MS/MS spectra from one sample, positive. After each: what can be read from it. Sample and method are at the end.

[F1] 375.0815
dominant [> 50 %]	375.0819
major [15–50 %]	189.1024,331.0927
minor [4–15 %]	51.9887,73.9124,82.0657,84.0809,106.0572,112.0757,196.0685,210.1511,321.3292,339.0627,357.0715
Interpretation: Neutral losses: H2O to 357.0715, CO2 to 331.0927. Low-mass fragments fit 112.0757 C6H10NO+, 84.0809 C5H10N+. Commonly read as 84.0809 (lysine or pipecolate immonium), though other structures fit. Tentative formulas, best first: C17H15N2O8+ (score 0.25, explains 50%). Elutes at 204 s.

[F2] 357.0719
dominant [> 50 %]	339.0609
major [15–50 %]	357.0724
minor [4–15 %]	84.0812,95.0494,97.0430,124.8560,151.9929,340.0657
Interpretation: Neutral losses: H2O to 339.0609. Tentative formulas, best first: C17H13N2O7+ (score 0.85, explains 60%). If right, neutral C17H12N2O7, [M+H]+. Under C17H13N2O7+: main product ions: 339.0609 C17H11N2O6+, 95.0494 C6H7O+. Elutes at 205 s.

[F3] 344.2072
dominant [> 50 %]	100.0758 [C5H10NO+]
major [15–50 %]	60.0449 [C2H6NO+],163.1115 [C11H15O+],181.1230 [C11H17O2+],227.1279 [C12H19O4+]
minor [4–15 %]	56.0501 [C3H6N+],67.0549 [C5H7+],69.0703 [C5H9+],70.0598,81.0697 [C6H9+],111.0443 [C6H7O2+],118.0865 [C5H12NO2+],121.1011 [C9H13+],153.1275 [C10H17O+],158.1182 [C8H16NO2+],172.1329 [C9H18NO2+],191.1065,214.0726,230.1105,308.1868,327.0979
Interpretation: C17H30NO6+; most likely C17H29NO6 as [M+H]+. No structure assigned. Estimated probability 0.70. Elutes at 206 s.

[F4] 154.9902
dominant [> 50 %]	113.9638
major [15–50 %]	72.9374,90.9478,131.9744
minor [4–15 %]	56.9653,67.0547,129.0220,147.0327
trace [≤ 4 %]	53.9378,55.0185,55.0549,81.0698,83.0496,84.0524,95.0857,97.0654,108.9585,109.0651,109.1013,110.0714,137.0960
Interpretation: Likely inorganic or metal-containing ion. Estimated probability 0.80. Elutes at 208 s.

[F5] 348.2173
dominant [> 50 %]	348.2174 [C20H30NO4+ (precursor)]
major [15–50 %]	230.1542 [C15H20NO+]
minor [4–15 %]	55.0548 [C4H7+],83.0494 [C5H7O+],101.0598 [C5H9O2+],248.1647 [C15H22NO2+]
trace [≤ 4 %]	59.0497 [C3H7O+],67.0545,81.0702,92.0497,118.0653 [C8H8N+],202.1592 [C14H20N+],231.1575,267.1023,293.2100,295.0974
Interpretation: Best ion formula, uncertain: C20H30NO4+. Estimated probability 0.89. Elutes at 208 s.
Ranked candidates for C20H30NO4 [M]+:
O=C(O)CCCCCCCC=Cc1cccc[n+]1CCCCC(=O)O (in silico): 0.13
O=C(O)CCCCCCCC=Cc1ccc[n+](CCCCC(=O)O)c1 (in silico): 0.04
something else: 0.83

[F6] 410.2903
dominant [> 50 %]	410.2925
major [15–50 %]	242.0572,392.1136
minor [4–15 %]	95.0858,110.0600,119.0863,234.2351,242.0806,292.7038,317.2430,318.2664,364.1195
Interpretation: Best ion formula, uncertain: C23H40NO5+. A better scan would help confirm this. Elutes at 209 s.

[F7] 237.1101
dominant [> 50 %]	237.1101 [C11H18NaO4+ (precursor)]
major [15–50 %]	95.0493 [C6H7O+]
minor [4–15 %]	67.0547 [C5H7+],81.0339 [C5H5O+],81.0702 [C6H9+],93.0698 [C7H9+],95.0854 [C7H11+],107.0858 [C8H11+],109.0649 [C7H9O+],109.1015 [C8H13+],119.0856 [C9H11+],131.0856 [C10H11+],133.1010 [C10H13+],219.1387
trace [≤ 4 %]	55.0546 [C4H7+],57.0341 [C3H5O+],69.0704 [C5H9+],79.0544 [C6H7+],91.0543 [C7H7+],97.1011 [C7H13+],105.0699 [C8H9+],121.0645 [C8H9O+],121.1014 [C9H13+],123.1181,135.0806 [C9H11O+],149.0962 [C10H13O+],159.1169,177.1269,191.8301,219.1005,220.2394
Interpretation: Best ion formula, uncertain: C11H18NaO4+. Estimated probability 0.52. Elutes at 210 s.

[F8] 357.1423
dominant [> 50 %]	325.1163 [C16H18N2NaO4+]
major [15–50 %]	281.1261 [C15H18N2NaO2+],357.1430 [C17H22N2NaO5+ (precursor)]
minor [4–15 %]	282.1280,326.1188
trace [≤ 4 %]	115.9192,123.0416,149.9538,225.9043,299.1362
Interpretation: C17H22N2NaO5+; most likely C17H22N2O5 as [M+Na]+. No structure assigned. Likely class: Carboxylic acids and derivatives. Estimated probability 0.80. Elutes at 214 s.

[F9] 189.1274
dominant [> 50 %]	189.1275 [C13H17O+ (precursor)]
major [15–50 %]	56.9654,171.1169 [C13H15+]
minor [4–15 %]	79.0544 [C6H7+],81.0700 [C6H9+],91.0543 [C7H7+],105.0701 [C8H9+],119.0858 [C9H11+],129.0698 [C10H9+],133.1012 [C10H13+],143.0855 [C11H11+],145.1014 [C11H13+],147.0806 [C10H11O+],147.1167 [C11H15+],161.0965 [C11H13O+],161.1324 [C12H17+]
trace [≤ 4 %]	55.0184 [C3H3O+],55.0547,67.0546 [C5H7+],83.0859 [C6H11+],93.0700 [C7H9+],95.0855 [C7H11+],97.0648,107.0490,107.0857 [C8H11+],117.0700,131.0857 [C10H11+],159.0807,162.0551,166.0517,171.0806,172.1205
Interpretation: Composition C13H17O+; not identified further. Estimated probability 0.96. Elutes at 215 s.

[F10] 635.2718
dominant [> 50 %]	287.1391 [C16H19N2O3+],303.1336 [C16H19N2O4+],305.1494 [C16H21N2O4+],321.1445 [C16H21N2O5+]
major [15–50 %]	245.1295 [C14H17N2O2+],261.1239 [C14H17N2O3+]
minor [4–15 %]	124.0759 [C7H10NO+],140.0707 [C7H10NO2+],148.0758 [C9H10NO+],243.1127 [C14H15N2O2+],257.1272,288.1422,304.1378,306.1529,322.1482
trace [≤ 4 %]	123.8317
Interpretation: Best ion formula, uncertain: C33H39N4O9+. Estimated probability 0.70. Elutes at 215 s.

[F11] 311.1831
dominant [> 50 %]	311.1830 [C15H28NaO5+ (precursor)]
major [15–50 %]	125.0961 [C8H13O+]
minor [4–15 %]	55.0548 [C4H7+],67.0546 [C5H7+],79.0544 [C6H7+],81.0700 [C6H9+],83.0493 [C5H7O+],83.0857 [C6H11+],91.0543 [C7H7+],93.0699 [C7H9+],95.0857 [C7H11+],97.0647 [C6H9O+],99.0806 [C6H11O+],105.0698 [C8H9+],107.0856 [C8H11+],109.1011 [C8H13+],111.0803 [C7H11O+],121.1012 [C9H13+],123.0802 [C8H11O+],127.0754 [C7H11O2+],131.0856 [C10H11+],133.1012 [C10H13+],135.1166 [C10H15+],147.1172 [C11H15+],149.0960 [C10H13O+],159.1175 [C12H15+],275.2014,293.2123,294.2418
trace [≤ 4 %]	55.0183 [C3H3O+],57.0339 [C3H5O+],95.0491 [C6H7O+],97.1012 [C7H13+],119.0854 [C9H11+],163.1118 [C11H15O+],257.1890
Interpretation: Best ion formula, uncertain: C15H28NaO5+. Estimated probability 0.59. Elutes at 216 s.

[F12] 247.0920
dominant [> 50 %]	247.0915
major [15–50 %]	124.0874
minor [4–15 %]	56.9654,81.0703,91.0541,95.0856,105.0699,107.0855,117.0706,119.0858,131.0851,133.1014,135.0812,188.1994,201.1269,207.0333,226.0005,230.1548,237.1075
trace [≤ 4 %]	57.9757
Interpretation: Low-mass fragments fit 133.1014 C10H13+, 124.0874 C6H10N3+, 119.0858 C9H11+, 105.0699 C8H9+, 91.0541 C7H7+, 81.0703 C6H9+. Commonly read as 91.0541 (benzyl or tropylium), though other structures fit. Elutes at 217 s.

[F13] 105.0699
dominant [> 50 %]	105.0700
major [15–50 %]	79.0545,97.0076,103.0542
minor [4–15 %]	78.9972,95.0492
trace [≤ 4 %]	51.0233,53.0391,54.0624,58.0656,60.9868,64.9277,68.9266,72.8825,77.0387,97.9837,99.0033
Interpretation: Composition C8H9+; not identified further. Elutes at 217 s.

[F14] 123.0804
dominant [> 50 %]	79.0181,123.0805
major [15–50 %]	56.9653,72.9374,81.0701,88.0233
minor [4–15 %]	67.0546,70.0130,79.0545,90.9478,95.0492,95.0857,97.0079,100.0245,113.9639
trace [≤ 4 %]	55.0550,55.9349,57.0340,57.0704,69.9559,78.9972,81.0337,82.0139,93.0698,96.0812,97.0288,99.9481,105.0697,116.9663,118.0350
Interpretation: C8H11O+; most likely C8H10O as [M+H]+. No structure assigned. Elutes at 217 s.

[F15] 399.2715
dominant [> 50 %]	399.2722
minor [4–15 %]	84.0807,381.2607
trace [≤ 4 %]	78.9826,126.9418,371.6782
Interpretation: Neutral losses: H2O to 381.2607. Low-mass fragments fit 84.0807 C5H10N+. Commonly read as 84.0807 (lysine or pipecolate immonium), though other structures fit. Elutes at 218 s.

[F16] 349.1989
dominant [> 50 %]	349.1979 [C18H30NaO5+ (precursor)]
major [15–50 %]	331.1888 [C18H28NaO4+]
minor [4–15 %]	55.0548 [C4H7+],93.0697 [C7H9+],101.0596 [C5H9O2+],125.0961 [C8H13O+],168.8680,230.1541,232.1694,248.1651
Interpretation: C18H30NaO5+; most likely C18H30O5 as [M+Na]+. No structure assigned. Another ion of the same compound would help confirm this. Estimated probability 0.72. Elutes at 218 s.

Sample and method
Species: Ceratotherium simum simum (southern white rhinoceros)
MS platform: Q Exactive
Preparation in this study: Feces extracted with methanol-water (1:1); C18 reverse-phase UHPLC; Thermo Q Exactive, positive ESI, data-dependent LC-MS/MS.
Setting: zoo
Extract: methanol-water (1:1)
Health: healthy
Latitude and longitude as deposited: 32.88 N, 117.23 W
Sex: female
Material: feces
Method: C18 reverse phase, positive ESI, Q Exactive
Data set: SD Zoo - Rhino fecal samples 2019
